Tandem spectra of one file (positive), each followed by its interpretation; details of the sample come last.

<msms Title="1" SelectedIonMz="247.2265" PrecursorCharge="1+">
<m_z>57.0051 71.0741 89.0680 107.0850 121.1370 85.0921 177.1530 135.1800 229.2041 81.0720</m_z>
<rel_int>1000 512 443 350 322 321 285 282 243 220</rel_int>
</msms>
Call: No annotation. Retention time: 885 s.

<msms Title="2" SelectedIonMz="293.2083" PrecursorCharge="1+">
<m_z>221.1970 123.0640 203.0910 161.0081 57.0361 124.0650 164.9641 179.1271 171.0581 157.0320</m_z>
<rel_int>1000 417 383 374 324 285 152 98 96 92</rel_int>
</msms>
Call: Best ion formula, uncertain: C16H30NaO3+. May be an in-source fragment. Some main peaks are unassigned, so the spectrum may be mixed. Retention time: 885 s.

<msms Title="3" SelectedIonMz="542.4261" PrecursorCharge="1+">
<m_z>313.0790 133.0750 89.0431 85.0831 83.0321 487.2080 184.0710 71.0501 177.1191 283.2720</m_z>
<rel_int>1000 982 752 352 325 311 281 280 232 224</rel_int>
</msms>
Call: Ion formula C27H60NO9+; adduct and structure open. A better scan would help confirm this. Some main peaks are unassigned, so the spectrum may be mixed. Retention time: 885 s.

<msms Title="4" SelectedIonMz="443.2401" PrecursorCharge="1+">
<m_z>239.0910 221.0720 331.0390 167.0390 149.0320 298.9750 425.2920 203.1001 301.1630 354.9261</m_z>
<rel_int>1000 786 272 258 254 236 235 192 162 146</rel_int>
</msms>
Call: Main product ions: 301.1630 C15H25O6+, 239.0910 C12H15O5+. Best ion formula, uncertain: C24H36NaO6+. Retention time: 885 s.

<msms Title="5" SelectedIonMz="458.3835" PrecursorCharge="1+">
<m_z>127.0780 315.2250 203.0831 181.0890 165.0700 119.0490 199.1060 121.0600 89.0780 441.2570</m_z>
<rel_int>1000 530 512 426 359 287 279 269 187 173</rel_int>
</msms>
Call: Unknown. Retention time: 886 s.

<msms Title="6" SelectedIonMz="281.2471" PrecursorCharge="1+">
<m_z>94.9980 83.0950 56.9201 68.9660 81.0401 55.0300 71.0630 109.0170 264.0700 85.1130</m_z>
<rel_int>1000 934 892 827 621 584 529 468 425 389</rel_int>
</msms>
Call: Best ion formula, uncertain: C18H33O2+. Another ion of the same compound would help confirm this. Some main peaks are unassigned, so the spectrum may be mixed. Retention time: 886 s.

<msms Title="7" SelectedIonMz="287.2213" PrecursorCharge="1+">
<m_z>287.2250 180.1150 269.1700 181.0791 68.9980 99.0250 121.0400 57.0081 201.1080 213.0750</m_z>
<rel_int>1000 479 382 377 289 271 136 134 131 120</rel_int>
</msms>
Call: Unassigned. Retention time: 886 s.

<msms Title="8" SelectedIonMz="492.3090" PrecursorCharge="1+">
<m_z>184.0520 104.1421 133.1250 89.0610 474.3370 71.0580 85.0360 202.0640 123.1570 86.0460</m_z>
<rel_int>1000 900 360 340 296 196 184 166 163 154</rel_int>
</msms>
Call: Best ion formula, uncertain: C24H47NO7P+. Another ion of the same compound would help confirm this. Retention time: 886 s.

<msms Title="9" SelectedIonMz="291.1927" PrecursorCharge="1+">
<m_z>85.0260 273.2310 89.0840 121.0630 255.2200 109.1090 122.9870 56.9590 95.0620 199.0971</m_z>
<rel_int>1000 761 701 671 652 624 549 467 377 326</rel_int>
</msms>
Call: No confident match or formula. Retention time: 886 s.

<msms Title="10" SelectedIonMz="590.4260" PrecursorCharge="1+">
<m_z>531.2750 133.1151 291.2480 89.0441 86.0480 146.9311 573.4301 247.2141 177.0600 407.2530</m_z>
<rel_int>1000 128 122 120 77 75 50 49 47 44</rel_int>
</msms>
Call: Ion formula C31H60NO9+; adduct and structure open. A better scan would help confirm this. Some main peaks are unassigned, so the spectrum may be mixed. Retention time: 886 s.

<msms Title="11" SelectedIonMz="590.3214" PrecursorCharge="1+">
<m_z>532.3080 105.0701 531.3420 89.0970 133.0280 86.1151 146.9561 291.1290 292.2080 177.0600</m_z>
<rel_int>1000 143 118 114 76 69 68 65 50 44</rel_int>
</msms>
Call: Best ion formula, uncertain: C30H50NNaO7P+. A better scan would help confirm this. Some main peaks are unassigned, so the spectrum may be mixed. Retention time: 886 s.

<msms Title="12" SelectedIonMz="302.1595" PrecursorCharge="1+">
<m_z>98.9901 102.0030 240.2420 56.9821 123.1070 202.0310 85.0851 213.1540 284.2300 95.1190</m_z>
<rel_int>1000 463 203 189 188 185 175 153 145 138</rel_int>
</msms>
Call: Ion formula C14H24NO6+; adduct and structure open. A better scan would help confirm this. Some main peaks are unassigned, so the spectrum may be mixed. Retention time: 887 s.

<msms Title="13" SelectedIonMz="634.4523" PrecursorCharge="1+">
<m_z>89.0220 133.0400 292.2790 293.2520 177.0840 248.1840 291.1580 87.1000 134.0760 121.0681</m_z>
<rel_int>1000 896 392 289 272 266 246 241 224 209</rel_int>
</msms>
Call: Ion formula C33H64NO10+; adduct and structure open. A better scan would help confirm this. Some main peaks are unassigned, so the spectrum may be mixed. Retention time: 887 s.

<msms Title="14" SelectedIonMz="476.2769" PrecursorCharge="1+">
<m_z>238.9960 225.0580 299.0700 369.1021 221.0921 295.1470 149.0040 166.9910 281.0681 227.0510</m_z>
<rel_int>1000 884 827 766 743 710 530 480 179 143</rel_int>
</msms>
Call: Reads as siloxane background ion. A better scan would help confirm this. (p = 0.93). Retention time: 887 s.

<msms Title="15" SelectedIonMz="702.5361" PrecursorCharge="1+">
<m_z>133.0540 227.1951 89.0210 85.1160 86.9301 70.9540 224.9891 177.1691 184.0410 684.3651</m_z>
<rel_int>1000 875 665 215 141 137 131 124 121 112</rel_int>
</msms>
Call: Unknown. Retention time: 887 s.

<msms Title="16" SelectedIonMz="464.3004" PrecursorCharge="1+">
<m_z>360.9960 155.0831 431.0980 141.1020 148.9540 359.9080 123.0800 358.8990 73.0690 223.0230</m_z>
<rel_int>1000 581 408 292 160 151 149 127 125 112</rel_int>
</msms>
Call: Best ion formula, uncertain: C26H42NO6+. Some main peaks are unassigned, so the spectrum may be mixed. Retention time: 887 s.

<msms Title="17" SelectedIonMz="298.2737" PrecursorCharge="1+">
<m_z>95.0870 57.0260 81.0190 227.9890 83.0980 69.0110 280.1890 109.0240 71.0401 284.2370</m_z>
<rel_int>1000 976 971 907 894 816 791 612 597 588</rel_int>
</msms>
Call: Best ion formula, uncertain: C18H36NO2+. Some main peaks are unassigned, so the spectrum may be mixed. Retention time: 887 s.

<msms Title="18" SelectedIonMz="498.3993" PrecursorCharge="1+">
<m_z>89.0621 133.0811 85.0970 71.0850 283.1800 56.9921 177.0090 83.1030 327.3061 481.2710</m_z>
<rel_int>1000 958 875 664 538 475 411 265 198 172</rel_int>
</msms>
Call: Best ion formula, uncertain: C25H56NO8+. Some main peaks are unassigned, so the spectrum may be mixed. Retention time: 887 s.

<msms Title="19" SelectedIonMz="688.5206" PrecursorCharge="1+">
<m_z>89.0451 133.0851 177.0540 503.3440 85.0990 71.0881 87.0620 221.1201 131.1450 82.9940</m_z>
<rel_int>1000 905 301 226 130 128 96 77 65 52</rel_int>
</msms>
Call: Best ion formula, uncertain: C34H74NO12+. A better scan would help confirm this. Retention time: 887 s.

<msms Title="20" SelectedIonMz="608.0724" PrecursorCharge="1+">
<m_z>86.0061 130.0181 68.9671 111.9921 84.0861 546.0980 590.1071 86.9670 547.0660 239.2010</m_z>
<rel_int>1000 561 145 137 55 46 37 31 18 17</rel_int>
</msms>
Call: Not annotated. Retention time: 888 s.

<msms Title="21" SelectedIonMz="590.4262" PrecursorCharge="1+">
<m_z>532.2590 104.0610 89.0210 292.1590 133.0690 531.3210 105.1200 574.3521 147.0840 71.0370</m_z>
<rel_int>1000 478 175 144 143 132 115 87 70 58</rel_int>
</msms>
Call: Ion formula C31H60NO9+; adduct and structure open. A better scan would help confirm this. Some main peaks are unassigned, so the spectrum may be mixed. Retention time: 888 s.

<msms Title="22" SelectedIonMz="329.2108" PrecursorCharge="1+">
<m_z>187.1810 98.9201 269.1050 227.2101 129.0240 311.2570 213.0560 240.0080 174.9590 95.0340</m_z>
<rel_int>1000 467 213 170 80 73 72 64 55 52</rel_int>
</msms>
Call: Best ion formula, uncertain: C21H29O3+. A better scan would help confirm this. Some main peaks are unassigned, so the spectrum may be mixed. Retention time: 888 s.

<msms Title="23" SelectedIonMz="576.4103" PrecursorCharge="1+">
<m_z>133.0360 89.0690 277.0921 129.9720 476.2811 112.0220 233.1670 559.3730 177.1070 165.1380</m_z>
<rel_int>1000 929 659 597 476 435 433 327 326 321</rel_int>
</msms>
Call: Ion formula C30H58NO9+; adduct and structure open. A better scan would help confirm this. Retention time: 888 s.

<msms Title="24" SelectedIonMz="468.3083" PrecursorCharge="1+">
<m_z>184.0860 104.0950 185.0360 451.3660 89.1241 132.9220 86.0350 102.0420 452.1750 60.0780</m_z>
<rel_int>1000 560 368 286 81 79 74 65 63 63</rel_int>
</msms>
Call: Best ion formula, uncertain: C22H47NO7P+. (p = 0.66). Retention time: 888 s.

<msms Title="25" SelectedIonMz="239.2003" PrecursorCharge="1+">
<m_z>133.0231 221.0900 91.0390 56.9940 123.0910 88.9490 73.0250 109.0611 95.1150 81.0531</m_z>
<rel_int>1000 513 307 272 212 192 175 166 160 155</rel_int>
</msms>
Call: Best ion formula, uncertain: C15H27O2+. A better scan would help confirm this. Some main peaks are unassigned, so the spectrum may be mixed. Retention time: 888 s.

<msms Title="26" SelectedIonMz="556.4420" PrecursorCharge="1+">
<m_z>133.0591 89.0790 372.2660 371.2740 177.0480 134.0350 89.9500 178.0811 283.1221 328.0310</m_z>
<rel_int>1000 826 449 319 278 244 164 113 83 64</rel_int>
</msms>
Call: Best ion formula, uncertain: C28H62NO9+. A better scan would help confirm this. Some main peaks are unassigned, so the spectrum may be mixed. Retention time: 888 s.

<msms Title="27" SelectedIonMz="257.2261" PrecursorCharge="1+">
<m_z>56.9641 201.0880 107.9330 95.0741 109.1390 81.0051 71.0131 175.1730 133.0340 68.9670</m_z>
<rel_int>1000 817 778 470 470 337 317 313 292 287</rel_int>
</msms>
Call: Unassigned. Retention time: 888 s.

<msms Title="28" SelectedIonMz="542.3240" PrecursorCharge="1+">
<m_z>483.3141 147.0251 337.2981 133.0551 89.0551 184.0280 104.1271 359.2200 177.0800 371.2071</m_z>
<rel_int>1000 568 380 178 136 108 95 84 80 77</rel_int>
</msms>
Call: Best ion formula, uncertain: C26H50NNaO7P+. A better scan would help confirm this. Retention time: 888 s.

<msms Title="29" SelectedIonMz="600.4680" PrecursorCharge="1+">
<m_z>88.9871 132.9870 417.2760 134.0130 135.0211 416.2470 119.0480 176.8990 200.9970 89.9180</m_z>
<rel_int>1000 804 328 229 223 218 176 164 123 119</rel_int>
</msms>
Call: Ion formula C30H66NO10+; adduct and structure open. A better scan would help confirm this. Some main peaks are unassigned, so the spectrum may be mixed. Retention time: 888 s.

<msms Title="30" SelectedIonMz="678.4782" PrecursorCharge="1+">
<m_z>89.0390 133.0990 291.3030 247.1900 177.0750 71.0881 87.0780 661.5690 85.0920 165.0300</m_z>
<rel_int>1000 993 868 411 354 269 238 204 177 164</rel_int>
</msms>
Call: Ion C35H68NO11+, likely [M+NH4]+ of C35H64O11; structure open. A better scan would help confirm this. (p = 0.83). Retention time: 889 s.
Candidates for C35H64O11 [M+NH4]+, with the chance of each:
- CCCCCCCCCc1ccc(OCCOCCOCCOCCOCCOCCOCCOCCOCCOCCO)cc1, p=0.14
- CCCCCCC(C)(C)c1ccc(OCCOCCOCCOCCOCCOCCOCCOCCOCCOCCO)cc1, p=0.11
- CC(C)CC(C)CC(C)c1ccc(OCCOCCOCCOCCOCCOCCOCCOCCOCCOCCO)cc1, p=0.05
- not listed, p=0.70

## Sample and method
Species: Homo sapiens
Acquired on: Orbitrap Eclipse
This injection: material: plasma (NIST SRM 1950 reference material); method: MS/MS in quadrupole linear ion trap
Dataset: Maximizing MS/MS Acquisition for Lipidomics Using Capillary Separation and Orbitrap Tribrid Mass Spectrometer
Tags: lipidomics, nanoLC, tribrid instrument
